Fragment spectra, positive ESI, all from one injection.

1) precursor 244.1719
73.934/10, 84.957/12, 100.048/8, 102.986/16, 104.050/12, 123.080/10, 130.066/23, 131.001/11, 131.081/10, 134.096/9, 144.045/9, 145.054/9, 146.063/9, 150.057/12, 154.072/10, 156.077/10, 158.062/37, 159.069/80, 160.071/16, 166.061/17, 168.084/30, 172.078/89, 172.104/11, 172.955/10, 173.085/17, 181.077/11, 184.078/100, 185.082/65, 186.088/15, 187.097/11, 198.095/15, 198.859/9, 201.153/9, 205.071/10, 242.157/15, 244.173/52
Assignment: Low-mass fragments fit 130.066 C9H8N+, 104.050 C7H6N+. Possible markers: 130.066 (indole methylene). No formula scored well. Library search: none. It comes off at 321 s.

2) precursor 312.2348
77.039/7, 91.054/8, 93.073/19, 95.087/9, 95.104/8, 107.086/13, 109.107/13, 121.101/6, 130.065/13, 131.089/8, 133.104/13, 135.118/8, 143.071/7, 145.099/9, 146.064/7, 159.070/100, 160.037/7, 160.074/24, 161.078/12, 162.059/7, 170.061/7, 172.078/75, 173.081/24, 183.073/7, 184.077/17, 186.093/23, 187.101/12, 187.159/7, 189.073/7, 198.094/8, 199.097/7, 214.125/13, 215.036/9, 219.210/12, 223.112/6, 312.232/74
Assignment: The ion is C21H30NO+. This scan alone may not settle the call. Some main peaks are unassigned, so the spectrum may be mixed. It comes off at 416 s.

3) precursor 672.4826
152.991/7, 276.205/6, 278.257/6, 285.133/6 "C14H21O6+", 297.685/5, 319.225/100 "C20H31O3+", 319.307/7, 320.230/39, 320.958/7, 321.236/5, 322.227/6, 333.144/7, 334.771/7, 334.931/7, 340.759/8, 356.904/7, 360.149/6, 360.813/8, 375.300/7, 376.247/62 "C22H34NO4+", 377.201/10, 377.249/18, 377.309/5, 378.256/8, 379.206/15, 381.271/11, 410.231/5, 411.751/6, 413.249/7, 451.473/5, 457.231/7, 470.041/11, 503.242/6, 503.299/7 "C29H43O7+", 578.299/6, 670.614/5
Assignment: Ion formula probably C40H66NO7+. It comes off at 417 s.

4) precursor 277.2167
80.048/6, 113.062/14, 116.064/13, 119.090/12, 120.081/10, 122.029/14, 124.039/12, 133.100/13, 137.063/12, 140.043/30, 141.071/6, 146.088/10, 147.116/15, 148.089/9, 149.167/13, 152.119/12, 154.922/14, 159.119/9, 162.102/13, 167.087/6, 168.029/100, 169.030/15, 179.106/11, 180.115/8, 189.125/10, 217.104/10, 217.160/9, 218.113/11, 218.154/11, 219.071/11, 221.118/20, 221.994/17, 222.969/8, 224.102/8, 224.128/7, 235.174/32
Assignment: Ion formula probably C18H29O2+. Some main peaks are unassigned, so the spectrum may be mixed. It comes off at 432 s.

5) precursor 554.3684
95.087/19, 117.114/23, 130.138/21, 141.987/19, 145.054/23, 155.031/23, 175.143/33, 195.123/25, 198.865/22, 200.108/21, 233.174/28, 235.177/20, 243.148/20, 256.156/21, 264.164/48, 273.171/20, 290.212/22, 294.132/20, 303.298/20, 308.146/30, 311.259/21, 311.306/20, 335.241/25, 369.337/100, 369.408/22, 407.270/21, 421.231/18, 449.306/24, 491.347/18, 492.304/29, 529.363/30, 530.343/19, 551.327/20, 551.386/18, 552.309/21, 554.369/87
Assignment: Low-mass fragments fit 117.114 C4H13N4+, 95.087 C7H11+. No formula scored well. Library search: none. It comes off at 475 s.

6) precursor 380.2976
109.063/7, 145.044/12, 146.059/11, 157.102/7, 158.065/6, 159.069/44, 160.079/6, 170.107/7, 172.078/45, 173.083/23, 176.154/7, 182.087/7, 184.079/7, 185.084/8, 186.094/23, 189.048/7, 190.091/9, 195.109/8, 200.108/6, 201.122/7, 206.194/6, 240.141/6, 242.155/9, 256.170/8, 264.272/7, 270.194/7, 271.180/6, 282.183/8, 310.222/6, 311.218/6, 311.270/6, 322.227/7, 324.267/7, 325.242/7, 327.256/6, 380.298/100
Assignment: Ion formula probably C26H38NO+. This scan alone may not settle the call. It comes off at 495 s.

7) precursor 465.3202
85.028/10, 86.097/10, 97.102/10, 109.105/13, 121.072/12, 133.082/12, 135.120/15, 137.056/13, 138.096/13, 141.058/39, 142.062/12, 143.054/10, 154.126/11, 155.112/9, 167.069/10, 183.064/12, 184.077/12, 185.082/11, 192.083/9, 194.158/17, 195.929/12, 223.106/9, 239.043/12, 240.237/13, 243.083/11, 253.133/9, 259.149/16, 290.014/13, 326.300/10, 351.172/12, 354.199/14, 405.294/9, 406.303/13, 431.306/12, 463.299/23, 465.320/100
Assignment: Low-mass fragments fit 97.102 C7H13+, 86.097 C5H12N+, 85.028 C4H5O2+. Possible markers: 86.097 (leucine or isoleucine immonium). No formula scored well. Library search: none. It comes off at 571 s.

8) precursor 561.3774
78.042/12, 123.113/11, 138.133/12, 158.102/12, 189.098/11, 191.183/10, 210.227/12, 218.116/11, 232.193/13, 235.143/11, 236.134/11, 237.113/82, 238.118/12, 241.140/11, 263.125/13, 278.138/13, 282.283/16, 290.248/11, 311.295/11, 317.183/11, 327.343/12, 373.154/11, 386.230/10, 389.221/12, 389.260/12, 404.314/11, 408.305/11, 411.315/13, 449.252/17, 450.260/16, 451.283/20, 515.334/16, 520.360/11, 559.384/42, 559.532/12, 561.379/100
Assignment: Mass differences fit C2H6O to 515.334. No formula scored well. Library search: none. It comes off at 598 s.

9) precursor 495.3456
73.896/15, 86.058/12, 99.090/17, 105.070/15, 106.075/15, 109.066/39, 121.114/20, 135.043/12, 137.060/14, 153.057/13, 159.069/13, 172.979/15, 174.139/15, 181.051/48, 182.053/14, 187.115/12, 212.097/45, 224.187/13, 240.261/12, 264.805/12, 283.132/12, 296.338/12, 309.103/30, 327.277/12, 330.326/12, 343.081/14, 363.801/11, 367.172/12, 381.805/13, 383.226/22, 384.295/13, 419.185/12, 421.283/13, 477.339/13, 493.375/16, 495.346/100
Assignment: Low-mass fragments fit 105.070 C8H9+. No formula scored well. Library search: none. It comes off at 625 s.

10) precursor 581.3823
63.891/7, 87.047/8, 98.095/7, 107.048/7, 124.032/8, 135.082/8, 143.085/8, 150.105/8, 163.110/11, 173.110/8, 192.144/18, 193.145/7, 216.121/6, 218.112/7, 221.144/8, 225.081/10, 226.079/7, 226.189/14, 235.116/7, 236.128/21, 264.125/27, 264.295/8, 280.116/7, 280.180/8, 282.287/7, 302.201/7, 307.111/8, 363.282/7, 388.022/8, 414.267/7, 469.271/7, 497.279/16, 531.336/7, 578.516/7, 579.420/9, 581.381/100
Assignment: Low-mass fragments fit 98.095 C6H12N+. No formula scored well. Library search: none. It comes off at 626 s.

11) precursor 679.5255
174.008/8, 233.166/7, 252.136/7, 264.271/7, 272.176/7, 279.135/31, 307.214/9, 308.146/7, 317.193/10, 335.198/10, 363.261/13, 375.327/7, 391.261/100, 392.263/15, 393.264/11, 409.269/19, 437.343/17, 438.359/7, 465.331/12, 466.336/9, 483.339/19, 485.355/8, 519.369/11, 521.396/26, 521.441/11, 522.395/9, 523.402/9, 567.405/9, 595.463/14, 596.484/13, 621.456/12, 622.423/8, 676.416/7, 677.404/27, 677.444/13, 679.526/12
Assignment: Ranked ion formulas (unconfirmed): C39H71N2O7+ 0.09. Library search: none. It comes off at 633 s.

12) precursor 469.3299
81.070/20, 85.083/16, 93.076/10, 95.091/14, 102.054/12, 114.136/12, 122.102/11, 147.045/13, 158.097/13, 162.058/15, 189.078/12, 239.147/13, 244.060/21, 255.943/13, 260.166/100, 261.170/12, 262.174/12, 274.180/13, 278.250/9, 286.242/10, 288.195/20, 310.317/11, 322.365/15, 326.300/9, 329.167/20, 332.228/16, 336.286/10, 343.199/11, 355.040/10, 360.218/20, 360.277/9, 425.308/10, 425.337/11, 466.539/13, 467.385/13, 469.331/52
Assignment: Low-mass fragments fit 158.097 C11H12N+, 102.054 C4H8NO2+, 81.070 C6H9+. No formula scored well. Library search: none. It comes off at 637 s.

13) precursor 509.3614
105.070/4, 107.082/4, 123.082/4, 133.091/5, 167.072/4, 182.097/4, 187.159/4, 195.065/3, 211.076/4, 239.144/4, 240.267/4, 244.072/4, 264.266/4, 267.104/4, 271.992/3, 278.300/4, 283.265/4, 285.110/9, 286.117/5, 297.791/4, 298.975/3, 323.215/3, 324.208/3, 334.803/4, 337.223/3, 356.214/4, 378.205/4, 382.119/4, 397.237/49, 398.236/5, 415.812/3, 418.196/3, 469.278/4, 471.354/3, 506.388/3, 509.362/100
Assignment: Low-mass fragments fit 123.082 C8H11O+, 105.070 C8H9+. No formula scored well. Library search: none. It comes off at 644 s.

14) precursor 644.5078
57.035/5, 123.083/5, 139.075/6 "C8H11O2+", 149.064/6, 153.056/4, 167.072/13 "C9H11O3+", 169.088/6, 181.054/8, 183.068/9, 185.080/10 "C9H13O4+", 193.051/11, 195.064/6 "C10H11O4+", 207.065/6 "C11H11O4+", 211.062/20, 213.078/100 "C10H13O5+", 214.081/17, 229.072/16 "C10H13O6+", 229.104/4, 253.075/10, 262.255/5 "C18H32N+", 263.132/5, 264.272/4, 276.159/7 "C16H22NO3+", 286.144/6 "C17H20NO3+", 297.204/4, 304.157/13, 337.201/5 "C19H29O5+", 341.194/5 "C18H29O6+", 350.162/7, 406.213/4, 476.297/5, 535.324/22, 536.334/8, 587.427/6, 640.918/4, 642.465/6
Assignment: Ion formula probably C36H70NO8+. This scan alone may not settle the call. It comes off at 667 s.

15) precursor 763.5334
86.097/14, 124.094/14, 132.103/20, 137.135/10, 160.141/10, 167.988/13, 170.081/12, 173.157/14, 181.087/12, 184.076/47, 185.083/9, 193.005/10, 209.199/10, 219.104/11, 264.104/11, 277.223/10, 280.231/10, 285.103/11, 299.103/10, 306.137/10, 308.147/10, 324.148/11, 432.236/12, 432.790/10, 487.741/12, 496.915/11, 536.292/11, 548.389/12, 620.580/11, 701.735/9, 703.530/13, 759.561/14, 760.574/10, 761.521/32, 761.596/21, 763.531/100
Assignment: Low-mass fragments fit 132.103 C6H14NO2+, 86.097 C5H12N+. No formula scored well. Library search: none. It comes off at 693 s.

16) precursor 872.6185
87.043/14 "C4H7O2+", 88.050/16, 175.132/13 "C9H19O3+", 184.071/14, 200.124/15, 203.127/13 "C10H19O4+", 243.048/10, 302.177/14 "C18H24NO3+", 305.100/11, 323.126/11, 334.171/16, 348.148/11, 360.159/20, 364.165/11 "C19H27NO4P+", 380.166/13 "C26H22NO2+", 392.088/10 "C18H19NO7P+", 401.226/11, 417.239/13 "C21H38O6P+", 436.241/15, 437.221/10, 462.202/13, 463.191/11, 509.322/12, 519.357/13 "C31H52O4P+", 522.388/13, 565.363/11 "C32H54O6P+", 576.488/12, 621.436/11, 665.480/12, 760.483/10, 778.461/11, 857.526/10, 868.663/11, 870.104/10, 870.607/39, 872.621/100 "C51H87NO8P+ (precursor)"
Assignment: Ion formula probably C51H87NO8P+. It comes off at 714 s.

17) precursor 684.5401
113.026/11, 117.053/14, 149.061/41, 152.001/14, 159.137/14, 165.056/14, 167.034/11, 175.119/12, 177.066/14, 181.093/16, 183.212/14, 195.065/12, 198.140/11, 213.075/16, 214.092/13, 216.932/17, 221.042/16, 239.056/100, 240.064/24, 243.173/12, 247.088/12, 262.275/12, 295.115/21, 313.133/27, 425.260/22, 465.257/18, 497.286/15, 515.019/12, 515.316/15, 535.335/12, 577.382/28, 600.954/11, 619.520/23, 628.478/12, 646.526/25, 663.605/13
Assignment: Mass differences fit C4H8 to 628.478. No formula scored well. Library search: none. It comes off at 728 s.

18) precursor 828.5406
124.090/10, 148.092/8, 163.104/12, 165.045/8, 165.118/20, 165.208/13, 166.100/100, 167.099/31, 168.107/17, 168.131/10, 168.211/8, 176.816/9, 184.076/11 "C12H10NO+", 267.252/10, 534.380/8 "C31H52NO6+", 543.304/7, 551.316/9 "C30H48O7P+", 592.487/14 "C36H67NO3P+", 597.180/9, 607.385/8, 630.621/17, 663.475/9 "C39H68O6P+", 670.614/8, 671.670/13, 683.483/8, 685.350/7, 685.431/11, 686.436/19 "C36H65NO9P+", 687.452/7, 687.933/8, 690.652/13, 701.382/13, 701.425/10, 762.478/7, 767.470/7, 825.422/10
Assignment: Ion formula probably C44H79NO11P+. It comes off at 777 s.
Possible structures for C44H78NO11P [M+H]+ (probability): CCCCCC=CCC1C(=CC2OC2CCCC(=O)OC(COC(=O)CCCCCCCCCCCCCCC)COP(=O)([O-])OCC[N+](C)(C)C)C(=O)CC1O, p=15%; CCC=CCC(O)C=CC1C2CC(OO2)C1CC=CCCCC(=O)OC(COC(=O)CCCCCCCCCCCCCCC)COP(=O)([O-])OCC[N+](C)(C)C, p=4%; not listed, p=81%

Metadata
Species named by the depositors: Homo sapiens
Instrument: maXis
Preparation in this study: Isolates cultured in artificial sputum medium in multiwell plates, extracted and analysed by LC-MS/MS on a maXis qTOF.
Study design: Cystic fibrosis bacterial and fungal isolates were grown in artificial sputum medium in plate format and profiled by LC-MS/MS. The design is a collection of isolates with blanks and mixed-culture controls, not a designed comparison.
Medium: artificial sputum medium
Material: culture
Dataset: CF Strains ASM Media
MassIVE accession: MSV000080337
